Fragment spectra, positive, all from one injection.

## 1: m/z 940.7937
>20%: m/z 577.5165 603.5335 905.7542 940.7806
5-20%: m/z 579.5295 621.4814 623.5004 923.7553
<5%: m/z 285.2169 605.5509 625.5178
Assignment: Best ion formula, uncertain: C59H106NO7+. RT 9.5 min.
Peak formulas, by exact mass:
- m/z 905.7542 C59H101O6+ (loss of H2O + NH3)
- m/z 625.5178 C41H69O4+
- m/z 623.5004 C41H67O4+
- m/z 605.5509 C39H73O4+
- m/z 603.5335 C39H71O4+
- m/z 577.5165 C37H69O4+

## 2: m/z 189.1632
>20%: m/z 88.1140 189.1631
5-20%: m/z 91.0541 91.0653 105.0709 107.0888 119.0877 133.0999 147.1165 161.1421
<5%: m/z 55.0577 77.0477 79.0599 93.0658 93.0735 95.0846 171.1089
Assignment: Best ion formula, uncertain: C14H21+. RT 10.7 min.

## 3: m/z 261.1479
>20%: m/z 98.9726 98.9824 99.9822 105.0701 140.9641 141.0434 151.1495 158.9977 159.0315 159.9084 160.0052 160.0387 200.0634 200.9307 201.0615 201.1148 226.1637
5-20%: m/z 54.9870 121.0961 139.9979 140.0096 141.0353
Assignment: Fragments with one fitting formula: 105.0701 C8H9+. No formula scored well. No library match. RT 11.2 min.

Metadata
Species named by the depositors: Homo sapiens
Study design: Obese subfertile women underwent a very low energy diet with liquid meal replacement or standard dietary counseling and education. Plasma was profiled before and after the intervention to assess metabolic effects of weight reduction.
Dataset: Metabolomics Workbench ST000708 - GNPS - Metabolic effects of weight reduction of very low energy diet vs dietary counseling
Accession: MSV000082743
